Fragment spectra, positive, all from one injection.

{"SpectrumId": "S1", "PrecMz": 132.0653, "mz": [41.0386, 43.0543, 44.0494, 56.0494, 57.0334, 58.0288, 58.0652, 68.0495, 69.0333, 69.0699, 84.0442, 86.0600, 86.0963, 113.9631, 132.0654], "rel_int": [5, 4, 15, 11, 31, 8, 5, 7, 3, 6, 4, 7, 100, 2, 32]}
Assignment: The ion is C5H10NO3+. Some main peaks are unassigned, so the spectrum may be mixed. The spectrum may be mixed. tR 6.5 min. Energy setting: 50.

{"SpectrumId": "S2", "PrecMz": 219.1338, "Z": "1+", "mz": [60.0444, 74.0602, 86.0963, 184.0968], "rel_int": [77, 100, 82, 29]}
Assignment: Tentatively Serylleucine, CC(C)CC(NC(=O)C(N)CO)C(=O)O or a related isomer (C9H18N2O4, [M+H]+). Likely class: Carboxylic acids and derivatives. Estimated probability 0.62. tR 6.6 min. Energy setting: 50.
Candidates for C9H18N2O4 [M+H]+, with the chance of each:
  Serylleucine, CC(C)CC(NC(=O)C(N)CO)C(=O)O, p=0.18
  something else, p=0.82
Peaks:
  m/z 60.0444 C2H6NO+
  m/z 74.0602 C3H8NO+
  m/z 86.0963 C5H12N+
  m/z 184.0968 C9H14NO3+

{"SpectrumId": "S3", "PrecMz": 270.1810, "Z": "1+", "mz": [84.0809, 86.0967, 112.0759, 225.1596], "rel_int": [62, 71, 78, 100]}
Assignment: Best ion formula, uncertain: C13H24N3O3+. Estimated probability 0.55. tR 6.6 min. Energy setting: 50.
Peaks:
  m/z 84.0809 C5H10N+
  m/z 86.0967 C5H12N+
  m/z 112.0759 C6H10NO+
  m/z 225.1596 C12H21N2O2+

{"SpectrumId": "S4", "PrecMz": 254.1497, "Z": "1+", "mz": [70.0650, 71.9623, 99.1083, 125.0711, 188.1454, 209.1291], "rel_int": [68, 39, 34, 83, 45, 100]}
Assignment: The ion is C12H20N3O3+. Likely class: Carboxylic acids and derivatives. This scan alone may not settle the call. Estimated probability 0.90. tR 6.6 min. Energy setting: 50.
Peaks:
  m/z 70.0650 C4H8N+
  m/z 125.0711 C6H9N2O+
  m/z 209.1291 C11H17N2O2+

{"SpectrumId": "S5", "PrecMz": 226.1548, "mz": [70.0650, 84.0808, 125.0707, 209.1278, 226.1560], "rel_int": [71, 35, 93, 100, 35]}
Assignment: Likely formula C11H19N3O2 ([M+H]+, ion C11H20N3O2+). Likely class: Carboxylic acids and derivatives. Estimated probability 0.82. tR 6.6 min. Energy setting: 50.
Candidates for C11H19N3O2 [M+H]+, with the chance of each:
  NCCCCC1NC(=O)C2CCCN2C1=O, p=0.30
  something else, p=0.70
Peaks:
  m/z 70.0650 C4H8N+
  m/z 84.0808 C5H10N+
  m/z 125.0707 C6H9N2O+
  m/z 209.1278 C11H17N2O2+
  m/z 226.1560 C11H20N3O2+ precursor

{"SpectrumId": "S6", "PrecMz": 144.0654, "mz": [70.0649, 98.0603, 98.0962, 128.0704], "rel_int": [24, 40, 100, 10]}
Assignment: The ion is C6H10NO3+. Some main peaks are unassigned, so the spectrum may be mixed. The spectrum may be mixed. tR 6.6 min. Energy setting: 50.

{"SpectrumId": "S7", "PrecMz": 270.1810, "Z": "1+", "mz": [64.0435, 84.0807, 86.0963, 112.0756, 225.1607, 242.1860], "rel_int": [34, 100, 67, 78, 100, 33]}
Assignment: Best ion formula, uncertain: C13H24N3O3+. Estimated probability 0.58. tR 6.5 min. Energy setting: 50.
Peaks:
  m/z 84.0807 C5H10N+
  m/z 86.0963 C5H12N+
  m/z 112.0756 C6H10NO+
  m/z 225.1607 C12H21N2O2+
  m/z 242.1860 C12H24N3O2+

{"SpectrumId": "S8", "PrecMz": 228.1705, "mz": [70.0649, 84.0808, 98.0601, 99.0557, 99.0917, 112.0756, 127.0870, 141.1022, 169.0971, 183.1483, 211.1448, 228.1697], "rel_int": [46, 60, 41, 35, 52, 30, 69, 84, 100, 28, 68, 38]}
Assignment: Best ion formula, uncertain: C11H22N3O2+. Estimated probability 0.87. The spectrum may be mixed. tR 6.5 min. Energy setting: 50.
Peaks:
  m/z 70.0649 C4H8N+
  m/z 84.0808 C5H10N+
  m/z 98.0601 C5H8NO+
  m/z 99.0557 C4H7N2O+
  m/z 99.0917 C5H11N2+
  m/z 112.0756 C6H10NO+
  m/z 127.0870 C6H11N2O+
  m/z 141.1022 C7H13N2O+
  m/z 169.0971 C8H13N2O2+
  m/z 183.1483 C10H19N2O+
  m/z 211.1448 C11H19N2O2+
  m/z 228.1697 C11H22N3O2+ precursor

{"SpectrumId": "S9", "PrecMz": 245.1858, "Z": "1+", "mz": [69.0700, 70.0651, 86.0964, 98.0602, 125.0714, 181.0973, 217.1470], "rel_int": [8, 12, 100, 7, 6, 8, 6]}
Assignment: Tentatively H-Leu-Ile-OH, CCC(C)C(NC(=O)C(N)CC(C)C)C(=O)O or a related isomer (C12H24N2O3, [M+H]+). Likely class: Carboxylic acids and derivatives. Estimated probability 0.57. tR 6.5 min. Energy setting: 50.
Peaks:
  m/z 69.0700 C5H9+
  m/z 70.0651 C4H8N+
  m/z 86.0964 C5H12N+
  m/z 98.0602 C5H8NO+
  m/z 125.0714 C6H9N2O+

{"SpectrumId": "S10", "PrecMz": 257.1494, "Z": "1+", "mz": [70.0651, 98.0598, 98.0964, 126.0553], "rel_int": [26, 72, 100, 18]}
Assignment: Likely formula C12H20N2O4 ([M+H]+, ion C12H21N2O4+). Likely class: Carboxylic acids and derivatives. Estimated probability 0.89. tR 6.5 min. Energy setting: 50.
Peaks:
  m/z 70.0651 C4H8N+
  m/z 98.0598 C5H8NO+
  m/z 98.0964 C6H12N+
  m/z 126.0553 C6H8NO2+

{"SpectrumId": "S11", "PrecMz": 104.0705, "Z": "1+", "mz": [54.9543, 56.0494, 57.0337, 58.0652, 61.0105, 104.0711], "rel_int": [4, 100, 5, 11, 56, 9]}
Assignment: Likely formula C4H9NO2 ([M+H]+, ion C4H10NO2+). Estimated probability 0.86. tR 6.5 min. Energy setting: 50.
Candidates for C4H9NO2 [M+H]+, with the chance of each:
  (3-aminooxetan-3-yl)methanol, NC1(CO)COC1, p=0.11
  something else, p=0.89
Peaks:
  m/z 56.0494 C3H6N+
  m/z 57.0337 C3H5O+
  m/z 58.0652 C3H8N+
  m/z 104.0711 C4H10NO2+ precursor

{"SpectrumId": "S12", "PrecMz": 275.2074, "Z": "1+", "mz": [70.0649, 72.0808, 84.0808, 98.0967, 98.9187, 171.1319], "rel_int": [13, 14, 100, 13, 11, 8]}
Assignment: Likely formula C12H26N4O3 ([M+H]+, ion C12H27N4O3+). Likely class: Carboxylic acids and derivatives. Estimated probability 0.79. tR 6.6 min. Energy setting: 50.
Peaks:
  m/z 70.0649 C4H8N+
  m/z 72.0808 C4H10N+
  m/z 84.0808 C5H10N+
  m/z 98.0967 C6H12N+

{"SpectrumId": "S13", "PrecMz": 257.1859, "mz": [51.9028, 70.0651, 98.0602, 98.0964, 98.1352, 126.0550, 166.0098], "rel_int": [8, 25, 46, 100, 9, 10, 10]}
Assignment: Best ion formula, uncertain: C13H25N2O3+. Estimated probability 0.83. The spectrum may be mixed. tR 6.6 min. Energy setting: 50.
Peaks:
  m/z 70.0651 C4H8N+
  m/z 98.0602 C5H8NO+
  m/z 98.0964 C6H12N+
  m/z 126.0550 C6H8NO2+

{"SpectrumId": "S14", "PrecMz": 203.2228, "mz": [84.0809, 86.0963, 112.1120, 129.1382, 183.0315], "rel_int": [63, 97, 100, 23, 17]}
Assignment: Likely formula C10H26N4 ([M+H]+, ion C10H27N4+). Likely class: Organonitrogen compounds. Estimated probability 0.90. The spectrum may be mixed. tR 6.6 min. Energy setting: 50.
Candidates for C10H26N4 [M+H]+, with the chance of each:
  Spermine, NCCCNCCCCNCCCN, p=0.26
  Thermospermine, NCCCCNCCCNCCCN, p=0.09
  N'-[2-[2-(propylamino)ethylamino]ethyl]propane-1,3-diamine, CCCNCCNCCNCCCN, p=0.04
  something else, p=0.61
Peaks:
  m/z 84.0809 C5H10N+
  m/z 86.0963 C5H12N+
  m/z 129.1382 C7H17N2+

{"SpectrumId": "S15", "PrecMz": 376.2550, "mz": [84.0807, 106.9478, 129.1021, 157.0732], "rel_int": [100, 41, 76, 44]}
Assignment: Best ion formula, uncertain: C16H34N5O5+. This scan alone may not settle the call. Estimated probability 0.70. tR 6.5 min. Energy setting: 50.
Candidates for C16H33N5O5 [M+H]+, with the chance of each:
  Lys-Lys-Thr, CC(O)C(NC(=O)C(CCCCN)NC(=O)C(N)CCCCN)C(=O)O, p=0.17
  threonyllysyllysine, CC(O)C(N)C(=O)NC(CCCCN)C(=O)NC(CCCCN)C(=O)O, p=0.07
  lysylthreonyllysine, CC(O)C(NC(=O)C(N)CCCCN)C(=O)NC(CCCCN)C(=O)O, p=0.06
  something else, p=0.70
Peaks:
  m/z 84.0807 C5H10N+
  m/z 129.1021 C6H13N2O+

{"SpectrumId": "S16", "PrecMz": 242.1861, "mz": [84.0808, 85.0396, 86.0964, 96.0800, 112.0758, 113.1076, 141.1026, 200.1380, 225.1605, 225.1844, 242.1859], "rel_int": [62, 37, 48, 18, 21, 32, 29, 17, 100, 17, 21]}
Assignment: Likely formula C12H23N3O2 ([M+H]+, ion C12H24N3O2+). Estimated probability 0.72. tR 6.5 min. Energy setting: 50.
Candidates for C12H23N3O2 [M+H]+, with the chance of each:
  3-(4-aminobutyl)-6-(2-methylpropyl)piperazine-2,5-dione, CC(C)CC1NC(=O)C(CCCCN)NC1=O, p=0.34
  3-(4-aminobutyl)-6-[(2S)-butan-2-yl]piperazine-2,5-dione, CCC(C)C1NC(=O)C(CCCCN)NC1=O (in silico), p=0.12
  something else, p=0.54
Peaks:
  m/z 84.0808 C5H10N+
  m/z 85.0396 C3H5N2O+
  m/z 86.0964 C5H12N+
  m/z 96.0800 C6H10N+
  m/z 112.0758 C6H10NO+
  m/z 113.1076 C6H13N2+
  m/z 141.1026 C7H13N2O+
  m/z 225.1605 C12H21N2O2+
  m/z 242.1859 C12H24N3O2+ precursor

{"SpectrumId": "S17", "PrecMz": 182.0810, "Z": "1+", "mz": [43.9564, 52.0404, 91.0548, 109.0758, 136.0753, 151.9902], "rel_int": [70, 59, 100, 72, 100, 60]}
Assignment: Likely formula C9H11NO3 ([M+H]+, ion C9H12NO3+). tR 6.5 min. Energy setting: 50.

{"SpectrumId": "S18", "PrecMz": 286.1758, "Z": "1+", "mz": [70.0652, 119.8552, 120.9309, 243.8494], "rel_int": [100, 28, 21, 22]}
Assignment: Best ion formula, uncertain: C13H24N3O4+. This scan alone may not settle the call. Estimated probability 0.87. tR 6.5 min. Energy setting: 50.
Candidates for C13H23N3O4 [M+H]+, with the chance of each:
  Leu-Pro-Gly, CC(C)CC(N)C(=O)N1CCCC1C(=O)NCC(=O)O, p=0.07
  CCC(C)C1NC(=O)COC(=O)C(CCCN)NC1=O (in silico), p=0.03
  something else, p=0.90
Peaks:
  m/z 70.0652 C4H8N+

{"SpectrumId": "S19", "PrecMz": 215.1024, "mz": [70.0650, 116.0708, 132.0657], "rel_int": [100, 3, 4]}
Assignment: Likely formula C9H14N2O4 ([M+H]+, ion C9H15N2O4+). Likely class: Carboxylic acids and derivatives. Estimated probability 0.88. The spectrum may be mixed. tR 6.5 min. Energy setting: 50.
Peaks:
  m/z 70.0650 C4H8N+

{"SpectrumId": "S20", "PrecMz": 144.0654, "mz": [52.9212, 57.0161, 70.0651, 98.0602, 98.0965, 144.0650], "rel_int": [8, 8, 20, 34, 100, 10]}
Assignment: Likely formula C6H9NO3 ([M+H]+, ion C6H10NO3+). Some main peaks are unassigned, so the spectrum may be mixed. The spectrum may be mixed. tR 6.5 min. Energy setting: 50.

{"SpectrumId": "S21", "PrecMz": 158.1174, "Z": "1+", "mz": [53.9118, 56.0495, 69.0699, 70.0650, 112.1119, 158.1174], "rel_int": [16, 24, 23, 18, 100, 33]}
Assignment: Likely formula C8H15NO2 ([M+H]+, ion C8H16NO2+). Likely class: Carboxylic acids and derivatives. Estimated probability 0.88. tR 6.6 min. Energy setting: 50.
Peaks:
  m/z 56.0495 C3H6N+
  m/z 69.0699 C5H9+
  m/z 70.0650 C4H8N+
  m/z 112.1119 C7H14N+
  m/z 158.1174 C8H16NO2+ precursor

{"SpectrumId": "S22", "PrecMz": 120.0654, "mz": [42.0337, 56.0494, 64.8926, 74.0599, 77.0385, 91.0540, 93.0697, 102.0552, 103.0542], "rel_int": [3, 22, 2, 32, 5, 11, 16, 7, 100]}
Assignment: The ion is C4H10NO3+. tR 6.5 min. Energy setting: 50.

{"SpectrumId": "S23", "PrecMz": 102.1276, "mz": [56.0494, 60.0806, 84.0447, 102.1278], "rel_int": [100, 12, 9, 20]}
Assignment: Likely formula C6H15N ([M+H]+, ion C6H16N+). The spectrum may be mixed. tR 6.6 min. Energy setting: 50.

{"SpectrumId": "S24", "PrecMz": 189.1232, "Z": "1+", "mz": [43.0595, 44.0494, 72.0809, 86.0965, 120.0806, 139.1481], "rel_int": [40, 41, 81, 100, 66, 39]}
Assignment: Likely formula C8H16N2O3 ([M+H]+, ion C8H17N2O3+). Likely class: Carboxylic acids and derivatives. Estimated probability 0.85. tR 6.6 min. Energy setting: 50.
Peaks:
  m/z 44.0494 C2H6N+
  m/z 72.0809 C4H10N+
  m/z 86.0965 C5H12N+

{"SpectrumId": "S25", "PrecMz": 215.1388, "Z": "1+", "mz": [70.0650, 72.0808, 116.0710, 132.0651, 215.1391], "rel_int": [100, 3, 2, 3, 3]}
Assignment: [M+H]+ of C10H18N2O3; probably H-Pro-Val-OH, CC(C)C(NC(=O)C1CCCN1)C(=O)O or a near isomer. Likely class: Carboxylic acids and derivatives. Estimated probability 0.78. tR 6.5 min. Energy setting: 50.
Candidates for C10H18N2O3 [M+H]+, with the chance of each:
  H-Pro-Val-OH, CC(C)C(NC(=O)C1CCCN1)C(=O)O, p=0.78
  something else, p=0.22
Peaks:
  m/z 70.0650 C4H8N+
  m/z 215.1391 C10H19N2O3+ precursor

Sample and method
Sample origin: Escherichia coli
MS platform: Thermo Orbitrap Exploris 240
This injection: material: culture supernatant; time: 4 h; dose: 4x MIC; strain: clinical isolate
Data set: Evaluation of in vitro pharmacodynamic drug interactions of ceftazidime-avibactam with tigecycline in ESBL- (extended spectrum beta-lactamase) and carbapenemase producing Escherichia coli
